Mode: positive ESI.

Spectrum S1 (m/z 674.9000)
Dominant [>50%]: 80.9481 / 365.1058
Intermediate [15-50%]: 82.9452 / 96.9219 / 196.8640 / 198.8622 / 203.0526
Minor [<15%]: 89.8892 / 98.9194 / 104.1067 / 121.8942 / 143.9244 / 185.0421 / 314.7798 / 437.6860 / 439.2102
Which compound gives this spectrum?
Reads as inorganic or metal-containing ion. (p = 0.65). RT 17 s.

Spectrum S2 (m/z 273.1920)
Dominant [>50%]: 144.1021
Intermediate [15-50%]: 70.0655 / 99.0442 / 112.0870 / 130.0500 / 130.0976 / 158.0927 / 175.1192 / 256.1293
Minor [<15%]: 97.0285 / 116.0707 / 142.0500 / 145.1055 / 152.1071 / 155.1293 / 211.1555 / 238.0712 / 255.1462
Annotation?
Best ion formula, uncertain: C12H25N4O3+. (p = 0.68). RT 20 s.
Peak formulas, by exact mass: 211.1555: C10H19N4O+ loss of C2H6O2 | 175.1192: C6H15N4O2+ loss of C6H10O | 158.0927: C6H12N3O2+ loss of C6H13NO | 155.1293: C7H15N4+ loss of C5H10O3 | 152.1071: C9H14NO+ loss of C3H11N3O2 | 144.1021: C7H14NO2+ loss of C5H11N3O | 142.0500: C6H8NO3+ loss of C6H17N3 | 130.0976: C5H12N3O+ loss of C7H13NO2 | 130.0500: C5H8NO3+ loss of C7H17N3 | 116.0707: C5H10NO2+ loss of C7H15N3O | 112.0870: C5H10N3+ loss of C7H15NO3 | 99.0442: C5H7O2+ loss of C7H18N4O | 97.0285: C5H5O2+ loss of C7H20N4O | 70.0655: C4H8N+

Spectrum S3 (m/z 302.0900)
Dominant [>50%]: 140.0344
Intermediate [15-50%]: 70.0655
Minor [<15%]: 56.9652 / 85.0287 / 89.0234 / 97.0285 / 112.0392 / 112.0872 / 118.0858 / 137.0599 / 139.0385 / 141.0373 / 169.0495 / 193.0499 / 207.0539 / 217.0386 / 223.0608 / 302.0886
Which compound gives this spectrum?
Fragments with one fitting formula: 140.0344 C6H6NO3+, 118.0858 C5H12NO2+, 97.0285 C5H5O2+, 85.0287 C4H5O2+, 70.0655 C4H8N+. Often a marker: 70.0655 (proline immonium); isomers are possible. No confident formula. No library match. RT 24 s.

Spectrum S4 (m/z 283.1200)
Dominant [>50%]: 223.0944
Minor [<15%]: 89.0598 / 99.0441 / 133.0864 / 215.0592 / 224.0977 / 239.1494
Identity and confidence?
Fragments with one fitting formula: 133.0864 C6H13O3+, 89.0598 C4H9O2+. No confident formula. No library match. RT 65 s.

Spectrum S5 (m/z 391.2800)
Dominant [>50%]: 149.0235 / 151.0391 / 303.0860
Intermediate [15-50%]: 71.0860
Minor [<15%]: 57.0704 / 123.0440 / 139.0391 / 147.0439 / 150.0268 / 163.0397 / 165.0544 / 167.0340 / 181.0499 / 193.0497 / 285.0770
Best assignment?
Fragments with one fitting formula: 71.0860 C5H11+, 57.0704 C4H9+. No confident formula. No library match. RT 76 s.

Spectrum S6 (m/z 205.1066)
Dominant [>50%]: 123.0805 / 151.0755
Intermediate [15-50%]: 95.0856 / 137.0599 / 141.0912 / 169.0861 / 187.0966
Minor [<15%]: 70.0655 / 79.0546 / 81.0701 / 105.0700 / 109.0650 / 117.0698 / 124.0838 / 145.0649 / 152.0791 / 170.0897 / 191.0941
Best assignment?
Mass differences fit H2O to 187.0966, 2 H2O to 169.0861, 3 H2O to 151.0755, CH2O2 + H2O to 141.0912. Fragments with one fitting formula: 141.0912 C8H13O2+, 105.0700 C8H9+, 95.0856 C7H11+, 81.0701 C6H9+, 79.0546 C6H7+, 70.0655 C4H8N+. No confident formula. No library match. RT 83 s.

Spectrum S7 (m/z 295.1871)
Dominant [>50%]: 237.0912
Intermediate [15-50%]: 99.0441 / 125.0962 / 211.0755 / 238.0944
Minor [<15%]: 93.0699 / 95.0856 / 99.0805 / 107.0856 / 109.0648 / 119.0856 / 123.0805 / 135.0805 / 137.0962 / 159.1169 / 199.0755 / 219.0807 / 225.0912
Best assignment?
Best ion formula, uncertain: C15H28NaO4+. This ion alone may not settle the call. Some main peaks are unassigned, so the spectrum may be mixed. RT 138 s.

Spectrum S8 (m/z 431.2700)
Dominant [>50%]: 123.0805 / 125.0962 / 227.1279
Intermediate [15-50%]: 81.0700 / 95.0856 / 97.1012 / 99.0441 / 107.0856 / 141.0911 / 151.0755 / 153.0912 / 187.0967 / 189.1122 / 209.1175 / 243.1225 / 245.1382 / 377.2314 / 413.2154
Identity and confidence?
Fragments with one fitting formula: 107.0856 C8H11+, 97.1012 C7H13+, 95.0856 C7H11+, 81.0700 C6H9+. No confident formula. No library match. RT 171 s.

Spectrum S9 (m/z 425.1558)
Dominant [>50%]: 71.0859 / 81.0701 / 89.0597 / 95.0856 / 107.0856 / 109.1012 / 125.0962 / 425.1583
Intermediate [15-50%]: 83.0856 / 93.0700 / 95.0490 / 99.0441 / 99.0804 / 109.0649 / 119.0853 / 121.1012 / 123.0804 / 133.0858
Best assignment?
Best ion formula, uncertain: C22H26NaO7+. This ion alone may not settle the call. (p = 0.69). RT 229 s.
Peak formulas, by exact mass: 425.1583: C22H26NaO7+ (precursor) | 133.0858: C6H13O3+ | 125.0962: C8H13O+ | 121.1012: C9H13+ | 119.0853: C9H11+ | 109.1012: C8H13+ | 109.0649: C7H9O+ | 107.0856: C8H11+ | 99.0804: C6H11O+ | 99.0441: C5H7O2+ | 95.0856: C7H11+ | 95.0490: C6H7O+ | 93.0700: C7H9+ | 89.0597: C4H9O2+ | 83.0856: C6H11+ | 81.0701: C6H9+ | 71.0859: C5H11+

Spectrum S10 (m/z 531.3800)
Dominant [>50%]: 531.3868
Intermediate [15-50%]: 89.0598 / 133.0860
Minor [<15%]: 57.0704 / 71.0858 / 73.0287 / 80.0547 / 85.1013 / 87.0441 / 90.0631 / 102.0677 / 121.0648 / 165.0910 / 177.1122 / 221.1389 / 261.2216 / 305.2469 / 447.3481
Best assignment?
Fragments with one fitting formula: 133.0860 C6H13O3+, 89.0598 C4H9O2+, 87.0441 C4H7O2+, 85.1013 C6H13+, 73.0287 C3H5O2+, 71.0858 C5H11+, 57.0704 C4H9+. Often a marker: 133.0860 (polyethylene glycol unit), 89.0598 (polyethylene glycol unit); isomers are possible. Ranked ion formulas (unconfirmed): C29H56O6P+ (score 0.46, explains 94%). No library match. RT 270 s.

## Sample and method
Species: Homo sapiens
Mass spectrometer: Q Exactive
Sample: method: C18 reverse phase, positive ESI, Q Exactive; material: oral cavity swab; time: day 1; extract: ethanol-water (9:1)
Tags: SEED, untargeted metabolomics, fecal
Repository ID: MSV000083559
